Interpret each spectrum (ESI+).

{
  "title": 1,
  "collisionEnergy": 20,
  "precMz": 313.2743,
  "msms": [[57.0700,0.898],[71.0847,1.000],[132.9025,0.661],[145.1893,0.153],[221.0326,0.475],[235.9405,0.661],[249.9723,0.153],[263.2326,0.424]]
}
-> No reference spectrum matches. Formula: undetermined. By mass alone: 71.0847 C5H11+, 57.0700 C4H9+. Elutes at 24.0 min.

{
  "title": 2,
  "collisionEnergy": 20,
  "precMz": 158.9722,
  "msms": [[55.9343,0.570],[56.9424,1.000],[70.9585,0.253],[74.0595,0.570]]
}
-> Likely inorganic or metal-containing ion. Elutes at 24.0 min.

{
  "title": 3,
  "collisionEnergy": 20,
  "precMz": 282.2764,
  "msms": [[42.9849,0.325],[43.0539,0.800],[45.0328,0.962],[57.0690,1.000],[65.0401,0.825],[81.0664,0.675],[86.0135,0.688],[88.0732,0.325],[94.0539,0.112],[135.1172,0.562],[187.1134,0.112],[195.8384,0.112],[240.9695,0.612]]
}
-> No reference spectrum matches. Formula: undetermined. By mass alone: 57.0690 C4H9+, 45.0328 C2H5O+, 43.0539 C3H7+. Elutes at 24.0 min.

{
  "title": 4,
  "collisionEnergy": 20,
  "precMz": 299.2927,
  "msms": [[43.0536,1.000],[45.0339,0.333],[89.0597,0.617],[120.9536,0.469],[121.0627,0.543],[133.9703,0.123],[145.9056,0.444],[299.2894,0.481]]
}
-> Ion formula probably C19H39O2+. Elutes at 24.0 min.
Ranked candidates for C19H38O2 [M+H]+: FA 19:0, CCCCCCCCCCCCCCCCCCC(=O)O: 13%; Ethyl heptadecanoate, CCCCCCCCCCCCCCCCC(=O)OCC: 4%; not listed: 83%

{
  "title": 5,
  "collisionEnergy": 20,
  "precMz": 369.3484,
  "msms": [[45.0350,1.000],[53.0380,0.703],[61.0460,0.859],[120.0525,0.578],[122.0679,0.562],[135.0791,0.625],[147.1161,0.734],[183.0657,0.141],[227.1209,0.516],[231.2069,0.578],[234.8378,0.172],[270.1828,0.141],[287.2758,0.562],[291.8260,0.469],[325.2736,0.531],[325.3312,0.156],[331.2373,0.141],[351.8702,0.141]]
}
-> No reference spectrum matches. Formula: undetermined. By mass alone: 147.1161 C11H15+, 53.0380 C4H5+. Elutes at 24.0 min.

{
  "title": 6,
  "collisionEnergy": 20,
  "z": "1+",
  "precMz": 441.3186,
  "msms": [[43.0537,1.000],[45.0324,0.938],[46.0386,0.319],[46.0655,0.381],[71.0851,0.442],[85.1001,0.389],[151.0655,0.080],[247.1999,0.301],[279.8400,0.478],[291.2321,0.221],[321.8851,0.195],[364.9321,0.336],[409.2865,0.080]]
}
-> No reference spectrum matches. Formula: undetermined. By mass alone: 71.0851 C5H11+, 46.0655 C2H8N+, 43.0537 C3H7+. Elutes at 24.0 min.

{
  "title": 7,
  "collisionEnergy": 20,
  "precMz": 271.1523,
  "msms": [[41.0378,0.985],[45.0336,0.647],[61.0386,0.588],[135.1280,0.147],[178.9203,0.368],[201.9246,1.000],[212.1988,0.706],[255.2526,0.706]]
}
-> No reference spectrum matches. Formula: undetermined. By mass alone: 45.0336 C2H5O+, 41.0378 C3H5+. Elutes at 24.0 min.

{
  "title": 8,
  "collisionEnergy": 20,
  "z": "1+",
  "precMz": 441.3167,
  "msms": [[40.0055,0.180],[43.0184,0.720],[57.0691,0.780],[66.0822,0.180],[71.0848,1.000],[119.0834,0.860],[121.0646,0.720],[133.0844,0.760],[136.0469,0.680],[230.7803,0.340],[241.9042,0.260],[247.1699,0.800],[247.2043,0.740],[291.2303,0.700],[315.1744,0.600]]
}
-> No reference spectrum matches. Formula: undetermined. By mass alone: 121.0646 C8H9O+, 71.0848 C5H11+, 57.0691 C4H9+. Elutes at 24.0 min.

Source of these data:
Organism or sample type: Homo sapiens
Mass spectrometer: Bruker TIMS tof MS
Material: urine
Extract: FASP residue (concentrate)
Sample: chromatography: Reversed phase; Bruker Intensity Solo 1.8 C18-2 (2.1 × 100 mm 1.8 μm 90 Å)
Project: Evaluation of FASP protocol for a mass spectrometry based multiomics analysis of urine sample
